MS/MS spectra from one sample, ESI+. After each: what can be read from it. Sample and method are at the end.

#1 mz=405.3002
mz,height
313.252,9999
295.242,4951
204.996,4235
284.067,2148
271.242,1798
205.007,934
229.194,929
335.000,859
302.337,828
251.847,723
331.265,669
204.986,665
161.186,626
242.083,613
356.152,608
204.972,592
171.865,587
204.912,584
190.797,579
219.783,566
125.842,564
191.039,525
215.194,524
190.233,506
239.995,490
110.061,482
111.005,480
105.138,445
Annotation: C25H41O4+; most likely C25H40O4 as [M+H]+. No structure assigned. Estimated probability 0.78. tR 22.6 min.
Fragment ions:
  313.252 = C22H33O+ (C3H8O3 lost)
  295.242 = C22H31+
  271.242 = C20H31+

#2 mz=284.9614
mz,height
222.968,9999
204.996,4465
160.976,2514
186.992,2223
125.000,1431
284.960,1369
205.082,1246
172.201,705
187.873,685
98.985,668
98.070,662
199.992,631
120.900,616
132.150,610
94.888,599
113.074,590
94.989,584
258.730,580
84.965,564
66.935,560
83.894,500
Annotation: Likely Tris(2-chloroethyl) phosphate, O=P(OCCCl)(OCCCl)OCCCl (C6H12Cl3O4P, [M+H]+). Class: Organic phosphoric acids and derivatives. This scan alone may not settle the call. Estimated probability 0.87. tR 23.1 min.
Chance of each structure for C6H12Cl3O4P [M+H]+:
  Tris(2-chloroethyl) phosphate, O=P(OCCCl)(OCCCl)OCCCl, p=0.87
  something else, p=0.13

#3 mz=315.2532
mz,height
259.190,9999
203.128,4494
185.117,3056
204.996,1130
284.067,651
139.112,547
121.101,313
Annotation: Likely Dibutyl sebacate, CCCCOC(=O)CCCCCCCCC(=O)OCCCC (C18H34O4, [M+H]+). Class: Fatty Acyls. Estimated probability 0.84. tR 23.2 min.
Fragment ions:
  259.190 = C14H27O4+ (piece *OC(=O)CCCCCCCCC(=O)OCCCC)
  203.128 = C10H19O4+
  185.117 = C10H17O3+
  139.112 = C9H15O+
Chance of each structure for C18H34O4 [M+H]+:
  Dibutyl sebacate, CCCCOC(=O)CCCCCCCCC(=O)OCCCC, p=0.84
  something else, p=0.16

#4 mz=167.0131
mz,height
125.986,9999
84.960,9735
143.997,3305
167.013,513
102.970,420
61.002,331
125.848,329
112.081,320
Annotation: Reads as inorganic or metal-containing ion. Estimated probability 0.80. tR 37.5 min.

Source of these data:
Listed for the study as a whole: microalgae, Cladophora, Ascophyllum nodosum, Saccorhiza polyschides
Mass spectrometer: LTQ Orbitrap
Study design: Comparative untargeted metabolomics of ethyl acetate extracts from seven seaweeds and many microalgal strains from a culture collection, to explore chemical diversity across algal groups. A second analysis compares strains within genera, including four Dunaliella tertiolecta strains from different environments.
Run details: material: microalgal culture extract; strain: CCAP 940-1B; extract: ethyl acetate
Data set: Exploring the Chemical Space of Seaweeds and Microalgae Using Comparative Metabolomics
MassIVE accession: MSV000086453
